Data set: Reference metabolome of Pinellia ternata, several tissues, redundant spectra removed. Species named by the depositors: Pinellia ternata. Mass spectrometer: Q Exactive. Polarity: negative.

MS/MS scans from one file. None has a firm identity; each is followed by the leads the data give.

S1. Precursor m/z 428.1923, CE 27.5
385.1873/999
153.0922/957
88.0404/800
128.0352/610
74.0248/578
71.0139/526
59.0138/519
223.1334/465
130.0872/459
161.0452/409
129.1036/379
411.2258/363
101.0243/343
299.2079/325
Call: Tentative composition C20H30NO9-.
Assigned peaks: 385.1873 C19H29O8- loss of HNCO | 223.1334 C13H19O3- | 161.0452 C6H9O5- | 153.0922 C9H13O2- | 130.0872 C6H12NO2- | 128.0352 C5H6NO3- | 101.0243 C4H5O3- | 88.0404 C3H6NO2- | 74.0248 C2H4NO2- | 71.0139 C3H3O2- | 59.0138 C2H3O2-

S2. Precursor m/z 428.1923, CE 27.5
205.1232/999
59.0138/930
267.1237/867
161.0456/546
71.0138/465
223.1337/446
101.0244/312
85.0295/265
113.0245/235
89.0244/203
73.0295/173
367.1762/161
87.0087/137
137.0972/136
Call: Ranked ion formulas (unconfirmed): C20H30NO9- 0.90. Top candidate: [M-H]- of C20H31NO9. If C20H30NO9-: fragments: 367.1762 C19H27O7-, 267.1237 C14H19O5-, 223.1337 C13H19O3-, 205.1232 C13H17O2-, 161.0456 C6H9O5-, 137.0972 C9H13O-, 113.0245 C5H5O3-, 101.0244 C4H5O3-, 89.0244 C3H5O3-, 87.0087 C3H3O3-, 85.0295 C4H5O2-, 73.0295 C3H5O2-, 71.0138 C3H3O2-, 59.0138 C2H3O2-.

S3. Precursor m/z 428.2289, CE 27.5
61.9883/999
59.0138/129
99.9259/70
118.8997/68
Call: Small ions: 59.0138 C2H3O2-. Ranked ion formulas (unconfirmed): C21H34NO8- 0.73.

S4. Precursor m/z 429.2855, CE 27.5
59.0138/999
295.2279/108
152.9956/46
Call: Tentative composition C23H41O7-.
Assigned peaks: 295.2279 C18H31O3- loss of C5H10O4 | 59.0138 C2H3O2-

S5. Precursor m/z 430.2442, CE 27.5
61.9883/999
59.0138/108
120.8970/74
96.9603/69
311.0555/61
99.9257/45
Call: Small ions: 59.0138 C2H3O2-. Ranked ion formulas (unconfirmed): C21H36NO8- 0.45.

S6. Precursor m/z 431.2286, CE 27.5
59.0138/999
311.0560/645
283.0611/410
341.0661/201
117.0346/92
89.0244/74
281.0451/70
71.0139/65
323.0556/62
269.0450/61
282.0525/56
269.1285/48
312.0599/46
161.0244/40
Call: Tentative composition C21H35O9-.

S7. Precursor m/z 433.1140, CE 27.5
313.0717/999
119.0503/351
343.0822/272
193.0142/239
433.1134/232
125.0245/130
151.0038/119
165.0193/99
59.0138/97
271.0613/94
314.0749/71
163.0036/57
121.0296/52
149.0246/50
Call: [M-H]- of C21H22O10; probably 8-C-Glucosylnaringenin, O=C1CC(c2ccc(O)cc2)Oc2c1c(O)cc(O)c2C1OC(CO)C(O)C(O)C1O or a near isomer. Likely class: Flavonoids.
Candidates for C21H22O10 [M-H]-, with the chance of each: Hemiphloin, O=C1CC(c2ccc(O)cc2)Oc2cc(O)c(C3OC(CO)C(O)C(O)C3O)c(O)c21, p=17% | 8-C-Glucosylnaringenin, O=C1CC(c2ccc(O)cc2)Oc2c1c(O)cc(O)c2C1OC(CO)C(O)C(O)C1O, p=13% | none of these, p=70%
Assigned peaks: 433.1134 precursor | 343.0822 C18H15O7- loss of C3H6O3 | 313.0717 C17H13O6- loss of C4H8O4 | 271.0613 C15H11O5- loss of C6H10O5 | 193.0142 C9H5O5- | 165.0193 C8H5O4- | 149.0246 C8H5O3- | 125.0245 C6H5O3- | 121.0296 C7H5O2- | 119.0503 C8H7O- | 59.0138 C2H3O2-

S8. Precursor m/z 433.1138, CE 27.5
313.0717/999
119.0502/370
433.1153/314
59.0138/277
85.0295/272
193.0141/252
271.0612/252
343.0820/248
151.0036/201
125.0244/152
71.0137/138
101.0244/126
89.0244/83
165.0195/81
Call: [M-H]- of C21H22O10; probably 8-C-Glucosylnaringenin, O=C1CC(c2ccc(O)cc2)Oc2c1c(O)cc(O)c2C1OC(CO)C(O)C(O)C1O or a near isomer. Likely class: Flavonoids.
Candidates for C21H22O10 [M-H]-, with the chance of each: Hemiphloin, O=C1CC(c2ccc(O)cc2)Oc2cc(O)c(C3OC(CO)C(O)C(O)C3O)c(O)c21, p=17% | 8-C-Glucosylnaringenin, O=C1CC(c2ccc(O)cc2)Oc2c1c(O)cc(O)c2C1OC(CO)C(O)C(O)C1O, p=13% | none of these, p=70%
Assigned peaks: 433.1153 precursor | 343.0820 C18H15O7- loss of C3H6O3 | 313.0717 C17H13O6- loss of C4H8O4 | 271.0612 C15H11O5- loss of C6H10O5 | 193.0141 C9H5O5- | 165.0195 C8H5O4- | 125.0244 C6H5O3- | 119.0502 C8H7O- | 101.0244 C4H5O3- | 89.0244 C3H5O3- | 85.0295 C4H5O2- | 71.0137 C3H3O2- | 59.0138 C2H3O2-

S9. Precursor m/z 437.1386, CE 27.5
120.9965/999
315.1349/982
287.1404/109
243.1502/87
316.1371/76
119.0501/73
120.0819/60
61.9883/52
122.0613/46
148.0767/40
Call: Tentative composition C20H25N2O7S-.
Assigned peaks: 315.1349 C17H19N2O4- loss of C3H6O3S | 287.1404 C16H19N2O3- loss of C4H6O4S | 243.1502 C15H19N2O- loss of C5H6O6S | 148.0767 C9H10NO- | 122.0613 C7H8NO- | 120.9965 C3H5O3S- | 120.0819 C8H10N- | 119.0501 C8H7O-

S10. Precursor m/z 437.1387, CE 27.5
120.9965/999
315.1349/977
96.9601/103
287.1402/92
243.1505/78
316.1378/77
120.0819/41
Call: Tentative composition C20H25N2O7S-.
Assigned peaks: 315.1349 C17H19N2O4- loss of C3H6O3S | 287.1402 C16H19N2O3- loss of C4H6O4S | 243.1505 C15H19N2O- loss of C5H6O6S | 120.9965 C3H5O3S- | 120.0819 C8H10N- | 96.9601 HO4S-

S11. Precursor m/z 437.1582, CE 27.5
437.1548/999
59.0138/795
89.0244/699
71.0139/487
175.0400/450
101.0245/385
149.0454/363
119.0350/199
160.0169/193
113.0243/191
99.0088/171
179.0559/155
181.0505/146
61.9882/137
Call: Small ions: 119.0350 C4H7O4-, 113.0243 C5H5O3-, 101.0245 C4H5O3-, 99.0088 C4H3O3-, 89.0244 C3H5O3-, 71.0139 C3H3O2-, 59.0138 C2H3O2-. Commonly read as 113.0243 (hexuronic acid or hexose fragment), 89.0244 (lactate), though other structures fit. Ranked ion formulas (unconfirmed): C19H30ClO9- 0.12.

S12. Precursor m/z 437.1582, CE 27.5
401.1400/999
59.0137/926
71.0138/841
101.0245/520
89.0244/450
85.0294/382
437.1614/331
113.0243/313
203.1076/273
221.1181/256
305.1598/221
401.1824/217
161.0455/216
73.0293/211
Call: Mass differences fit HCl to 401.1824. Small ions: 113.0243 C5H5O3-, 101.0245 C4H5O3-, 89.0244 C3H5O3-, 85.0294 C4H5O2-, 73.0293 C3H5O2-, 71.0138 C3H3O2-, 59.0137 C2H3O2-. Commonly read as 113.0243 (hexuronic acid or hexose fragment), 89.0244 (lactate), though other structures fit.

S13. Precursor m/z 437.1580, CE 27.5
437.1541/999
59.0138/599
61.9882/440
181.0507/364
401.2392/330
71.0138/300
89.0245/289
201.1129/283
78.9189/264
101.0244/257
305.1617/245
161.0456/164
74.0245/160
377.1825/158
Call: Small ions: 161.0456 C6H9O5-, 101.0244 C4H5O3-, 89.0245 C3H5O3-, 74.0245 C2H4NO2-, 71.0138 C3H3O2-, 59.0138 C2H3O2-. Commonly read as 161.0456 (hexose fragment), 89.0245 (lactate), 74.0245 (glycinate), though other structures fit.

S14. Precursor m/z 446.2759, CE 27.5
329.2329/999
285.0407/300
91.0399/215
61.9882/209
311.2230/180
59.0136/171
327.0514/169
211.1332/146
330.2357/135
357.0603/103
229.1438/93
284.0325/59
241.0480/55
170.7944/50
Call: Tentative composition C22H40NO8-.
Assigned peaks: 329.2329 C18H33O5- loss of C4H7NO3 | 311.2230 C18H31O4- loss of C4H9NO4 | 211.1332 C12H19O3- | 91.0399 C3H7O3- | 59.0136 C2H3O2-

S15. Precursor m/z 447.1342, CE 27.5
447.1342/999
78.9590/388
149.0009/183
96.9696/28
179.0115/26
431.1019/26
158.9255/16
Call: Tentative composition C19H29O8P2-.
Candidates for C19H30O8P2 [M-H]-, with the chance of each: CC(C)(C)c1ccc(OP2(=O)OCC3(COP(=O)(O)OC3)CO2)c(C(C)(C)C)c1, p=47% | none of these, p=53%
Assigned peaks: 447.1342 precursor | 179.0115 C5H8O5P- | 149.0009 C4H6O4P- | 96.9696 H2O4P- | 78.9590 O3P-

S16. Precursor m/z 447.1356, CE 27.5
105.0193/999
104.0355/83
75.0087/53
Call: Small ions: 105.0193 C3H5O4-, 104.0355 C3H6NO3-, 75.0087 C2H3O3-. Ranked ion formulas (unconfirmed): C20H23N4O6S- 0.14.

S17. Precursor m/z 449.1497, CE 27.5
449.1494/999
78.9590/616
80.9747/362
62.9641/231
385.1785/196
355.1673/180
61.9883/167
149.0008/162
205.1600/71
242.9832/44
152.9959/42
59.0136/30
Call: Tentative composition C19H31O8P2-.
Assigned peaks: 449.1494 precursor | 355.1673 C18H28O5P- loss of CH3O3P | 242.9832 C5H9O7P2- | 205.1600 C14H21O- | 152.9959 C3H6O5P- | 149.0008 C4H6O4P- | 80.9747 H2O3P- | 78.9590 O3P- | 59.0136 C2H3O2-

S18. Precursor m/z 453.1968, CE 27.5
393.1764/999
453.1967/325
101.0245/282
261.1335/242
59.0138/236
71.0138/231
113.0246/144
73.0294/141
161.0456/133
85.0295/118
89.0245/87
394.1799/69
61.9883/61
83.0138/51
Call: Ion C19H33O12-, likely [M+CH3COO]- of C17H30O10; structure open.
Assigned peaks: 453.1967 precursor | 393.1764 C17H29O10- loss of C2H4O2 | 161.0456 C6H9O5- | 113.0246 C5H5O3- | 101.0245 C4H5O3- | 89.0245 C3H5O3- | 85.0295 C4H5O2- | 83.0138 C4H3O2- | 73.0294 C3H5O2- | 71.0138 C3H3O2- | 59.0138 C2H3O2-

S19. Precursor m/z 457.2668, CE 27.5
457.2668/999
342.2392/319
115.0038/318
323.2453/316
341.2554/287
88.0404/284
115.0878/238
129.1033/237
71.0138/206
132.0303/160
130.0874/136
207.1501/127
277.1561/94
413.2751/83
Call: Tentative composition C21H37N4O7-.
Assigned peaks: 457.2668 precursor | 342.2392 C17H32N3O4- loss of C4H5NO3 | 341.2554 C17H33N4O3- loss of C4H4O4 | 277.1561 C15H21N2O3- loss of C6H16N2O4 | 207.1501 C12H19N2O- | 132.0303 C4H6NO4- | 130.0874 C6H12NO2- | 129.1033 C6H13N2O- | 115.0878 C5H11N2O- | 115.0038 C4H3O4- | 88.0404 C3H6NO2- | 71.0138 C3H3O2-

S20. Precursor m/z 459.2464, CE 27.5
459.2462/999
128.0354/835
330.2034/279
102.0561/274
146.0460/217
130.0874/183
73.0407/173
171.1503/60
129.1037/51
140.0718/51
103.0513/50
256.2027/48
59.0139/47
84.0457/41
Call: Tentative composition C20H35N4O8-.
Assigned peaks: 459.2462 precursor | 330.2034 C15H28N3O5- loss of C5H7NO3 | 256.2027 C13H26N3O2- | 171.1503 C9H19N2O- | 146.0460 C5H8NO4- | 140.0718 C7H10NO2- | 130.0874 C6H12NO2- | 129.1037 C6H13N2O- | 128.0354 C5H6NO3- | 103.0513 C3H7N2O2- | 102.0561 C4H8NO2- | 84.0457 C4H6NO- | 73.0407 C2H5N2O- | 59.0139 C2H3O2-

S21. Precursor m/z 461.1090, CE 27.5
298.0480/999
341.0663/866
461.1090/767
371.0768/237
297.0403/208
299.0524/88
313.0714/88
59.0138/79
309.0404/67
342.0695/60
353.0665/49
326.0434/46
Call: [M-H]- of C22H22O11; probably Swertiajaponin, COc1cc2oc(-c3ccc(O)c(O)c3)cc(=O)c2c(O)c1C1OC(CO)C(O)C(O)C1O or a near isomer. Likely class: Flavonoids.
Assigned peaks: 461.1090 precursor | 371.0768 C19H15O8- loss of C3H6O3 | 353.0665 C19H13O7- loss of C3H8O4 | 341.0663 C18H13O7- loss of C4H8O4 | 313.0714 C17H13O6- loss of C5H8O5 | 309.0404 C17H9O6- loss of C5H12O5 | 298.0480 C16H10O6-• | 297.0403 C16H9O6- loss of C6H12O5 | 59.0138 C2H3O2-

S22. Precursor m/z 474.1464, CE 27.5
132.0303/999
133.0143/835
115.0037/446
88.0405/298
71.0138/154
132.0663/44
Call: Small ions: 115.0037 C4H3O4-, 88.0405 C3H6NO2-, 71.0138 C3H3O2-.

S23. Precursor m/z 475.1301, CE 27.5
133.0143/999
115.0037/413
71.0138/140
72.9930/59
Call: Tentative composition C16H27O16-.
Assigned peaks: 133.0143 C4H5O5- | 115.0037 C4H3O4- | 72.9930 C2HO3- | 71.0138 C3H3O2-

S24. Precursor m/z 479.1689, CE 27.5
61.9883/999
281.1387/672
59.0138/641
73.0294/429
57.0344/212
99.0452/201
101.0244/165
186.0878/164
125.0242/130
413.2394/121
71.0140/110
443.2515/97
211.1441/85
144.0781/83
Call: Reads as magnesium adduct ion (MgC18H33NO10S-).

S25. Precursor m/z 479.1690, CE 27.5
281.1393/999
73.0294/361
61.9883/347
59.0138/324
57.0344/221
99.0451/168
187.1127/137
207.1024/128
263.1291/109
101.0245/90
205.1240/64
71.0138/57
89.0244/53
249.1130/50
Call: Reads as magnesium adduct ion (MgC18H33NO10S-).

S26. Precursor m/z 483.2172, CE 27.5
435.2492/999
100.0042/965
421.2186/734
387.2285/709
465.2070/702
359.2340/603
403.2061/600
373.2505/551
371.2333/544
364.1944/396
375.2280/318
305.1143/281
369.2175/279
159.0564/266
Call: Mass differences fit H2O to 465.2070. Ranked ion formulas (unconfirmed): C23H35N2O7S- 0.90. Top candidate: [M-H]- of C23H36N2O7S. If C23H35N2O7S-: fragments: 465.2070 C23H33N2O6S-, 435.2492 C23H35N2O6-, 421.2186 C22H33N2O4S-, 403.2061 C22H31N2O3S-, 387.2285 C22H31N2O4-, 373.2505 C22H33N2O3-, 371.2333 C22H31N2O3-, 359.2340 C21H31N2O3-, 305.1143 C15H17N2O5-, 159.0564 C9H7N2O-, 100.0042 C3H2NO3-.

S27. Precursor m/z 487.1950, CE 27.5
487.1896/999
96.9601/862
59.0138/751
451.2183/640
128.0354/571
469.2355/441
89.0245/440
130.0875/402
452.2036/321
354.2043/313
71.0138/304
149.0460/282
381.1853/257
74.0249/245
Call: Mass differences fit HCl to 451.2183. Small ions: 149.0460 C5H9O5-, 130.0875 C6H12NO2-, 128.0354 C5H6NO3-, 89.0245 C3H5O3-, 74.0249 C2H4NO2-, 71.0138 C3H3O2-, 59.0138 C2H3O2-. Commonly read as 89.0245 (lactate), 74.0249 (glycinate), though other structures fit.

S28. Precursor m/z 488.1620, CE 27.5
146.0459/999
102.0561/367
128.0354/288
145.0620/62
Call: Ranked ion formulas (unconfirmed): C30H22N3O4- 0.58. Top candidate: [M-H]- of C30H23N3O4. If C30H22N3O4-: main product ions: 146.0459 C5H8NO4-, 145.0620 C5H9N2O3-, 128.0354 C5H6NO3-, 102.0561 C4H8NO2-.

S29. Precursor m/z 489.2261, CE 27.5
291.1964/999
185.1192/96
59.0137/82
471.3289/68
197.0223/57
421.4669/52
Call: Ranked ion formulas (unconfirmed): C23H38O9P- 0.77. Top candidate: [M-H]- of C23H39O9P. If C23H38O9P-: fragment formulas: 291.1964 C18H27O3-, 197.0223 C5H10O6P-, 185.1192 C10H17O3-, 59.0137 C2H3O2-.
